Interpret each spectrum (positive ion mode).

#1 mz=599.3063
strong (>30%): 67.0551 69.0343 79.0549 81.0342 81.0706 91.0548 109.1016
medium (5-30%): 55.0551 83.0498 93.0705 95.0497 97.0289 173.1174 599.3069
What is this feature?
Low-mass fragments fit 173.1174 C9H17O3+, 109.1016 C8H13+, 97.0289 C5H5O2+, 95.0497 C6H7O+, 93.0705 C7H9+, 91.0548 C7H7+. Possible markers: 91.0548 (benzyl or tropylium). Collision energy 27.5.

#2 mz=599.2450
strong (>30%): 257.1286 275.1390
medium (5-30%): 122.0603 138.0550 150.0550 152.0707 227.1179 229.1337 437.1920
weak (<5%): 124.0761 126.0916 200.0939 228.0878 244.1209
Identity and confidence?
Mass differences fit C6H10O5 to 437.1920, C12H20O10 to 275.1390. Ranked ion formulas (unconfirmed): C27H39N2O13+ 0.67. If C27H39N2O13+: peaks explained: 437.1920 C21H29N2O8+, 275.1390 C15H19N2O3+, 257.1286 C15H17N2O2+, 229.1337 C14H17N2O+, 228.0878 C10H14NO5+, 227.1179 C14H15N2O+, 152.0707 C8H10NO2+, 150.0550 C8H8NO2+, 138.0550 C7H8NO2+, 126.0916 C7H12NO+, 122.0603 C7H8NO+. Collision energy 27.5.

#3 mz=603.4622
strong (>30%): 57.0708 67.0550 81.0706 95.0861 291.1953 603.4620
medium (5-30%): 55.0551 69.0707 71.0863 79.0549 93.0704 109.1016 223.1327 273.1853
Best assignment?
C37H63O6+; most likely C37H66O8 as [M+H-2H2O]+. No structure assigned. Collision energy 27.5.
Annotated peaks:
  m/z 55.0551 C4H7+
  m/z 57.0708 C4H9+
  m/z 67.0550 C5H7+
  m/z 69.0707 C5H9+
  m/z 71.0863 C5H11+
  m/z 79.0549 C6H7+
  m/z 81.0706 C6H9+
  m/z 93.0704 C7H9+
  m/z 95.0861 C7H11+
  m/z 109.1016 C8H13+
  m/z 223.1327 C13H19O3+
  m/z 273.1853 C18H25O2+
  m/z 291.1953 C18H27O3+
  m/z 603.4620 precursor

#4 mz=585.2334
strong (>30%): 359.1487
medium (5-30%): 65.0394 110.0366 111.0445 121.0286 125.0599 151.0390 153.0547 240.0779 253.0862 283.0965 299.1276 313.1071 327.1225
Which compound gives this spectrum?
C31H37O11+; most likely C31H36O11 as [M+H]+. No structure assigned. Collision energy 27.5.
Ranked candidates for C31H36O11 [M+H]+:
  COc1cc(C(=O)C(CO)Oc2c(OC)cc(C3Oc4c(OC)cc(CCCO)cc4C3CO)cc2OC)ccc1O (in silico) (0.15)
  not listed (0.85)
Annotated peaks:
  m/z 65.0394 C5H5+
  m/z 111.0445 C6H7O2+
  m/z 121.0286 C7H5O2+
  m/z 125.0599 C7H9O2+
  m/z 151.0390 C8H7O3+
  m/z 153.0547 C8H9O3+
  m/z 253.0862 C16H13O3+
  m/z 283.0965 C17H15O4+
  m/z 299.1276 C18H19O4+
  m/z 313.1071 C18H17O5+
  m/z 327.1225 C19H19O5+
  m/z 359.1487 C20H23O6+

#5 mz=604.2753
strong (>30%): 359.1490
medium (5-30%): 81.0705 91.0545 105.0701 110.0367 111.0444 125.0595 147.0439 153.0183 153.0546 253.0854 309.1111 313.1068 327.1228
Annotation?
Tentative composition C31H42NO11+. Collision energy 27.5.
Annotated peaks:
  m/z 81.0705 C6H9+
  m/z 91.0545 C7H7+
  m/z 105.0701 C8H9+
  m/z 111.0444 C6H7O2+
  m/z 125.0595 C7H9O2+
  m/z 147.0439 C9H7O2+
  m/z 153.0183 C7H5O4+
  m/z 153.0546 C8H9O3+
  m/z 313.1068 C18H17O5+
  m/z 327.1228 C19H19O5+
  m/z 359.1490 C20H23O6+

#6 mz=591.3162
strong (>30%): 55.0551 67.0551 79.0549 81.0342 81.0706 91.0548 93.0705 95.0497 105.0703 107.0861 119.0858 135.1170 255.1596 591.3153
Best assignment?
Tentative composition C32H47O10+. Collision energy 27.5.
Annotated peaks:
  m/z 55.0551 C4H7+
  m/z 67.0551 C5H7+
  m/z 79.0549 C6H7+
  m/z 81.0342 C5H5O+
  m/z 81.0706 C6H9+
  m/z 91.0548 C7H7+
  m/z 93.0705 C7H9+
  m/z 95.0497 C6H7O+
  m/z 105.0703 C8H9+
  m/z 107.0861 C8H11+
  m/z 119.0858 C9H11+
  m/z 135.1170 C10H15+
  m/z 255.1596 C14H23O4+
  m/z 591.3153 precursor

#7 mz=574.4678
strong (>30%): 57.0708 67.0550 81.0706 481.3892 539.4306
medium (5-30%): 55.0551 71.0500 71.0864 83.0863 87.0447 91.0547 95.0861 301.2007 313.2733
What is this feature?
Tentative composition C32H64NO7+. Collision energy 27.5.
Annotated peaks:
  m/z 55.0551 C4H7+
  m/z 57.0708 C4H9+
  m/z 67.0550 C5H7+
  m/z 71.0500 C4H7O+
  m/z 71.0864 C5H11+
  m/z 81.0706 C6H9+
  m/z 83.0863 C6H11+
  m/z 87.0447 C4H7O2+
  m/z 91.0547 C7H7+
  m/z 95.0861 C7H11+
  m/z 301.2007 C16H29O5+
  m/z 481.3892 C29H53O5+
  m/z 539.4306 C32H59O6+

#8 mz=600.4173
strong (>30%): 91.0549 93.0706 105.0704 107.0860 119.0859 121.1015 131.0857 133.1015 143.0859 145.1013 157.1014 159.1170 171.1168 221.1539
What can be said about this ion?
Low-mass fragments fit 171.1168 C13H15+, 159.1170 C12H15+, 157.1014 C12H13+, 145.1013 C11H13+, 143.0859 C11H11+, 133.1015 C10H13+, 131.0857 C10H11+, 121.1015 C9H13+, 119.0859 C9H11+, 107.0860 C8H11+, 105.0704 C8H9+, 91.0549 C7H7+. Possible markers: 91.0549 (benzyl or tropylium). Ranked ion formulas (unconfirmed): C36H59NO4P+ 0.11. Collision energy 27.5.

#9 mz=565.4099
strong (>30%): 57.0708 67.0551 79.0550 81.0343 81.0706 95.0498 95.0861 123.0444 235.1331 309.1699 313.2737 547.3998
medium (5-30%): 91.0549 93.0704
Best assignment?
Mass differences fit H2O to 547.3998. Low-mass fragments fit 123.0444 C7H7O2+, 95.0861 C7H11+, 95.0498 C6H7O+, 93.0704 C7H9+. Collision energy 27.5.

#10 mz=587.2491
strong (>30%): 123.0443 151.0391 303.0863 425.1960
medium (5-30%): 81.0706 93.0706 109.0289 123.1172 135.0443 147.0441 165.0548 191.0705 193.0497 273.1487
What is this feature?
C31H39O11+; most likely C31H38O11 as [M+H]+. No structure assigned. Collision energy 27.5.
Annotated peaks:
  m/z 81.0706 C6H9+
  m/z 93.0706 C7H9+
  m/z 109.0289 C6H5O2+
  m/z 123.0443 C7H7O2+
  m/z 123.1172 C9H15+
  m/z 135.0443 C8H7O2+
  m/z 147.0441 C9H7O2+
  m/z 151.0391 C8H7O3+
  m/z 165.0548 C9H9O3+
  m/z 191.0705 C11H11O3+
  m/z 193.0497 C10H9O4+
  m/z 273.1487 C17H21O3+
  m/z 303.0863 C16H15O6+
  m/z 425.1960 C25H29O6+

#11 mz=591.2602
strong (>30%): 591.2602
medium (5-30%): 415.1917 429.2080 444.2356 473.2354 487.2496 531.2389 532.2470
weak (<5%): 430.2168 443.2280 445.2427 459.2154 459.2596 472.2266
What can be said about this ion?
Tentative composition C35H35N4O5+. Collision energy 27.5.
Ranked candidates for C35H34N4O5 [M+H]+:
  C=CC1=C(C)C2=NC1=CC1=NC(=Cc3[nH]c(c(=C(O)CC(=O)OC)c3C)=CC3=NC(=C2)C(C)=C3CCC(=O)O)C(C=C)=C1C (0.07)
  C=Cc1c(C)c2cc3nc(c4c5nc(cc6[nH]c(cc1[nH]2)c(C)c6CC)C(C)=C5C(=O)OC(=O)C4)C1(CC1CC(=O)O)C3C (0.05)
  not listed (0.88)
Annotated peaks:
  m/z 429.2080 C29H25N4+
  m/z 430.2168 C31H28NO+
  m/z 459.2154 C27H29N3O4+•
  m/z 473.2354 C31H29N4O+
  m/z 531.2389 C33H31N4O3+
  m/z 532.2470 C33H32N4O3+•
  m/z 591.2602 precursor

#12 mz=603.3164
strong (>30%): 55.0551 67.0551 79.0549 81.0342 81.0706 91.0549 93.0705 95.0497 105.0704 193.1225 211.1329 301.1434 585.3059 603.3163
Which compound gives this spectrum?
Tentative composition C33H47O10+. Collision energy 27.5.
Annotated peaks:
  m/z 55.0551 C4H7+
  m/z 67.0551 C5H7+
  m/z 79.0549 C6H7+
  m/z 81.0342 C5H5O+
  m/z 81.0706 C6H9+
  m/z 91.0549 C7H7+
  m/z 93.0705 C7H9+
  m/z 95.0497 C6H7O+
  m/z 105.0704 C8H9+
  m/z 193.1225 C12H17O2+
  m/z 211.1329 C12H19O3+
  m/z 301.1434 C18H21O4+
  m/z 585.3059 C33H45O9+
  m/z 603.3163 precursor

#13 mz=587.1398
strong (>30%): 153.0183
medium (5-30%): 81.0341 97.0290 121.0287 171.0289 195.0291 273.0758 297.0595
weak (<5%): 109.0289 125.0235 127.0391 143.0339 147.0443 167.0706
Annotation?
[M+H]+ of C28H26O14; a weak lead is Prunin 6''-O-gallate, O=C(OCC1OC(Oc2cc(O)c3c(c2)OC(c2ccc(O)cc2)CC3=O)C(O)C(O)C1O)c1cc(O)c(O)c(O)c1 or something close to it. Class: Flavonoids. Collision energy 27.5.
Ranked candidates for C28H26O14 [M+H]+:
  Prunin 6''-O-gallate, O=C(OCC1OC(Oc2cc(O)c3c(c2)OC(c2ccc(O)cc2)CC3=O)C(O)C(O)C1O)c1cc(O)c(O)c(O)c1 (0.35)
  O=C(OC1C(O)C(CO)OC(Oc2cc(O)c3c(c2)OC(c2ccc(O)cc2)CC3=O)C1O)c1cc(O)c(O)c(O)c1 (0.03)
  not listed (0.62)
Annotated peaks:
  m/z 81.0341 C5H5O+
  m/z 97.0290 C5H5O2+
  m/z 109.0289 C6H5O2+
  m/z 121.0287 C7H5O2+
  m/z 127.0391 C6H7O3+
  m/z 143.0339 C6H7O4+
  m/z 147.0443 C9H7O2+
  m/z 153.0183 C7H5O4+
  m/z 167.0706 C9H11O3+
  m/z 171.0289 C7H7O5+
  m/z 195.0291 C9H7O5+
  m/z 273.0758 C15H13O5+

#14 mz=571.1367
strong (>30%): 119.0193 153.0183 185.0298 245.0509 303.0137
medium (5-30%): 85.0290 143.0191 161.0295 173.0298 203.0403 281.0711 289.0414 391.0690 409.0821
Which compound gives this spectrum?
Low-mass fragments fit 85.0290 C4H5O2+. Collision energy 27.5.

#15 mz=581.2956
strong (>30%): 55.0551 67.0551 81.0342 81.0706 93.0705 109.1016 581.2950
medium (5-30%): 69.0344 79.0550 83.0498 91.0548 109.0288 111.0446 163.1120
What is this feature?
Low-mass fragments fit 163.1120 C11H15O+, 111.0446 C6H7O2+, 109.1016 C8H13+, 109.0288 C6H5O2+, 93.0705 C7H9+, 91.0548 C7H7+. Possible markers: 91.0548 (benzyl or tropylium). Collision energy 27.5.

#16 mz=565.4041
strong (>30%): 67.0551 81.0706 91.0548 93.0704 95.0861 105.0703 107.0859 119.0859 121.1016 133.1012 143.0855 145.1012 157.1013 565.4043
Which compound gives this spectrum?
[M+H]+ of C40H52O2; a weak lead is CC(C#CC1=C(C)CC(O)CC1(C)C)=CC=CC(C)=CC=CC=C(C)C=CC=C(C)C#CC1C(C)=CC(O)CC1(C)C or something close to it. Class: Prenol lipids. Collision energy 27.5.
Ranked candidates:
  violaxanthin, CC(C=CC=C(C)C=CC12OC1(C)CC(O)CC2(C)C)=CC=CC=C(C)C=CC=C(C)C=CC12OC1(C)CC(O)CC2(C)C as [M+H-2H2O]+ (0.05)
  CC(C#CC1=C(C)CC(O)CC1(C)C)=CC=CC(C)=CC=CC=C(C)C=CC=C(C)C#CC1C(C)=CC(O)CC1(C)C as [M+H]+ (0.05)
  not listed (0.90)
Annotated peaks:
  m/z 67.0551 C5H7+
  m/z 81.0706 C6H9+
  m/z 91.0548 C7H7+
  m/z 93.0704 C7H9+
  m/z 95.0861 C7H11+
  m/z 105.0703 C8H9+
  m/z 107.0859 C8H11+
  m/z 119.0859 C9H11+
  m/z 121.1016 C9H13+
  m/z 133.1012 C10H13+
  m/z 143.0855 C11H11+
  m/z 145.1012 C11H13+
  m/z 157.1013 C12H13+
  m/z 565.4043 precursor

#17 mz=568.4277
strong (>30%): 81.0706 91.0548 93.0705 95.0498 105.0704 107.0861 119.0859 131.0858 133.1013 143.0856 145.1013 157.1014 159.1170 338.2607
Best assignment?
Low-mass fragments fit 159.1170 C12H15+, 157.1014 C12H13+, 145.1013 C11H13+, 143.0856 C11H11+, 133.1013 C10H13+, 131.0858 C10H11+, 119.0859 C9H11+, 107.0861 C8H11+, 105.0704 C8H9+, 95.0498 C6H7O+, 93.0705 C7H9+, 91.0548 C7H7+. Possible markers: 91.0548 (benzyl or tropylium). Collision energy 27.5.

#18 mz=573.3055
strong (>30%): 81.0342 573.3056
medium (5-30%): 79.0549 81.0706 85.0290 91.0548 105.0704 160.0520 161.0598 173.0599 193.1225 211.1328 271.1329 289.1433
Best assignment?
Tentative composition C32H45O9+. Collision energy 27.5.
Annotated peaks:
  m/z 79.0549 C6H7+
  m/z 81.0342 C5H5O+
  m/z 81.0706 C6H9+
  m/z 85.0290 C4H5O2+
  m/z 91.0548 C7H7+
  m/z 105.0704 C8H9+
  m/z 160.0520 C10H8O2+•
  m/z 161.0598 C10H9O2+
  m/z 173.0599 C11H9O2+
  m/z 193.1225 C12H17O2+
  m/z 211.1328 C12H19O3+
  m/z 271.1329 C17H19O3+
  m/z 289.1433 C17H21O4+
  m/z 573.3056 precursor

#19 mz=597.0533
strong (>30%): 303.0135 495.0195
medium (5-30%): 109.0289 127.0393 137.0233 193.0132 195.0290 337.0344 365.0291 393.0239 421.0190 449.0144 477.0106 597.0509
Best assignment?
C27H17O16+; most likely C27H16O16 as [M+H]+. No structure assigned. Class: Tannins. Collision energy 27.5.
Annotated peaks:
  m/z 109.0289 C6H5O2+
  m/z 137.0233 C7H5O3+
  m/z 193.0132 C9H5O5+
  m/z 195.0290 C9H7O5+
  m/z 597.0509 precursor

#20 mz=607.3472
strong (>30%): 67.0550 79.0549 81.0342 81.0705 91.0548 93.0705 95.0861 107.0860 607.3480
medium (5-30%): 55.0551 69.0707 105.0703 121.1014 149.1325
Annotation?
Tentative composition C33H51O10+. Collision energy 27.5.
Annotated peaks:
  m/z 55.0551 C4H7+
  m/z 67.0550 C5H7+
  m/z 69.0707 C5H9+
  m/z 79.0549 C6H7+
  m/z 81.0342 C5H5O+
  m/z 81.0705 C6H9+
  m/z 91.0548 C7H7+
  m/z 93.0705 C7H9+
  m/z 95.0861 C7H11+
  m/z 105.0703 C8H9+
  m/z 107.0860 C8H11+
  m/z 121.1014 C9H13+
  m/z 149.1325 C11H17+
  m/z 607.3480 precursor

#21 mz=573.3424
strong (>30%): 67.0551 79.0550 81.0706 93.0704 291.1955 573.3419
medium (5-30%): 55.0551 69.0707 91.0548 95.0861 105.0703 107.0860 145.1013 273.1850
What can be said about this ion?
Low-mass fragments fit 145.1013 C11H13+, 107.0860 C8H11+, 105.0703 C8H9+, 95.0861 C7H11+, 93.0704 C7H9+, 91.0548 C7H7+. Possible markers: 91.0548 (benzyl or tropylium). Collision energy 27.5.

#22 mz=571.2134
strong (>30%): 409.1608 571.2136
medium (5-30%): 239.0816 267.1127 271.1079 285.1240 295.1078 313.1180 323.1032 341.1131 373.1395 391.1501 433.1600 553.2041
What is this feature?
Mass differences fit H2O to 553.2041, C6H10O5 to 409.1608, C6H12O6 to 391.1501. Collision energy 27.5.

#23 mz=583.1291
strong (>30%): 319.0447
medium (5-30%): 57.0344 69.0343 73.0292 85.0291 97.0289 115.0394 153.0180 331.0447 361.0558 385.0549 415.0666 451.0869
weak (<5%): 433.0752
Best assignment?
[M+H]+ of C25H26O16; a weak lead is O=c1c(OC2OCC(OC3OCC(O)C(O)C3O)C(O)C2O)c(-c2cc(O)c(O)c(O)c2)oc2cc(O)cc(O)c12 or something close to it. Class: Flavonoids. Collision energy 27.5.
Annotated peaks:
  m/z 57.0344 C3H5O+
  m/z 69.0343 C4H5O+
  m/z 73.0292 C3H5O2+
  m/z 85.0291 C4H5O2+
  m/z 97.0289 C5H5O2+
  m/z 115.0394 C5H7O3+
  m/z 153.0180 C7H5O4+
  m/z 319.0447 C15H11O8+
  m/z 331.0447 C16H11O8+
  m/z 361.0558 C17H13O9+
  m/z 415.0666 C20H15O10+
  m/z 451.0869 C20H19O12+

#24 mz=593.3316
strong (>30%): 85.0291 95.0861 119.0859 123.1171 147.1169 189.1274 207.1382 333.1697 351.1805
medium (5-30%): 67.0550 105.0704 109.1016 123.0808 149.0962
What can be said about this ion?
Tentative composition C32H49O10+. Collision energy 27.5.
Annotated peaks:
  m/z 67.0550 C5H7+
  m/z 85.0291 C4H5O2+
  m/z 95.0861 C7H11+
  m/z 105.0704 C8H9+
  m/z 109.1016 C8H13+
  m/z 119.0859 C9H11+
  m/z 123.0808 C8H11O+
  m/z 123.1171 C9H15+
  m/z 147.1169 C11H15+
  m/z 149.0962 C10H13O+
  m/z 189.1274 C13H17O+
  m/z 207.1382 C13H19O2+
  m/z 333.1697 C19H25O5+
  m/z 351.1805 C19H27O6+

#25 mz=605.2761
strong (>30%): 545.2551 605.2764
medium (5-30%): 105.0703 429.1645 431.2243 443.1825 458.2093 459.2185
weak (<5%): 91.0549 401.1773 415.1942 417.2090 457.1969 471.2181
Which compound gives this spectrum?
Mass differences fit C2H4O2 to 545.2551, C6H10O4 to 459.2185. Low-mass fragments fit 105.0703 C8H9+. Collision energy 27.5.

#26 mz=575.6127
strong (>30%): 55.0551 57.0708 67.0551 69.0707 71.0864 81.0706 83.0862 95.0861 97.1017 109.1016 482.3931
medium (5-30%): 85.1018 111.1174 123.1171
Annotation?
Tentative composition C40H79O+. Collision energy 27.5.
Annotated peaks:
  m/z 55.0551 C4H7+
  m/z 57.0708 C4H9+
  m/z 67.0551 C5H7+
  m/z 69.0707 C5H9+
  m/z 71.0864 C5H11+
  m/z 81.0706 C6H9+
  m/z 83.0862 C6H11+
  m/z 85.1018 C6H13+
  m/z 95.0861 C7H11+
  m/z 97.1017 C7H13+
  m/z 109.1016 C8H13+
  m/z 111.1174 C8H15+
  m/z 123.1171 C9H15+

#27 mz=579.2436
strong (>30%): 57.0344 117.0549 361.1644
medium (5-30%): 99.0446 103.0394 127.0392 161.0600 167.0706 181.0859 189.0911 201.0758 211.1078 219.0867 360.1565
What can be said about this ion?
Tentative composition C29H39O12+. Collision energy 27.5.
Annotated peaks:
  m/z 57.0344 C3H5O+
  m/z 99.0446 C5H7O2+
  m/z 103.0394 C4H7O3+
  m/z 117.0549 C5H9O3+
  m/z 127.0392 C6H7O3+
  m/z 161.0600 C10H9O2+
  m/z 167.0706 C9H11O3+
  m/z 181.0859 C10H13O3+
  m/z 189.0911 C12H13O2+
  m/z 201.0758 C9H13O5+
  m/z 219.0867 C9H15O6+
  m/z 360.1565 C20H24O6+•
  m/z 361.1644 C20H25O6+

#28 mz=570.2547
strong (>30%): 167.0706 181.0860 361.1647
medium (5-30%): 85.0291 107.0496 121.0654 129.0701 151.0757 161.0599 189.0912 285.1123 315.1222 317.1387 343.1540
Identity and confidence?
[M+NH4]+ of C27H36O12; a weak lead is COc1cc(C2Oc3c(OC)cc(CCCO)cc3C2COC2OC(CO)C(O)C(O)C2O)cc(OC)c1O or something close to it. Class: 2-arylbenzofuran flavonoids. Collision energy 27.5.
Ranked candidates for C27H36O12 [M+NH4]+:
  COc1cc(C2Oc3c(OC)cc(CCCO)cc3C2COC2OC(CO)C(O)C(O)C2O)cc(OC)c1O (0.29)
  not listed (0.71)
Annotated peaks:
  m/z 85.0291 C4H5O2+
  m/z 107.0496 C7H7O+
  m/z 121.0654 C8H9O+
  m/z 129.0701 C10H9+
  m/z 151.0757 C9H11O2+
  m/z 161.0599 C10H9O2+
  m/z 167.0706 C9H11O3+
  m/z 181.0860 C10H13O3+
  m/z 189.0912 C12H13O2+
  m/z 285.1123 C17H17O4+
  m/z 317.1387 C18H21O5+
  m/z 343.1540 C20H23O5+
  m/z 361.1647 C20H25O6+

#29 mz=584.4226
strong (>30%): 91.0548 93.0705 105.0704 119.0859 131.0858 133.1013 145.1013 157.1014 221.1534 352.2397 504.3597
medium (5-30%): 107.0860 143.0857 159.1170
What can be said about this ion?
Low-mass fragments fit 159.1170 C12H15+, 157.1014 C12H13+, 145.1013 C11H13+, 143.0857 C11H11+, 133.1013 C10H13+, 131.0858 C10H11+, 119.0859 C9H11+, 107.0860 C8H11+, 105.0704 C8H9+, 93.0705 C7H9+, 91.0548 C7H7+. Possible markers: 91.0548 (benzyl or tropylium). Ranked ion formulas (unconfirmed): C36H59NO3P+ 0.08. Collision energy 27.5.

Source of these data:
Source given for the study: Syzygium hancei
Acquired on: Q Exactive
Study: Reference metabolome of Syzygium hancei, several tissues, redundant spectra removed
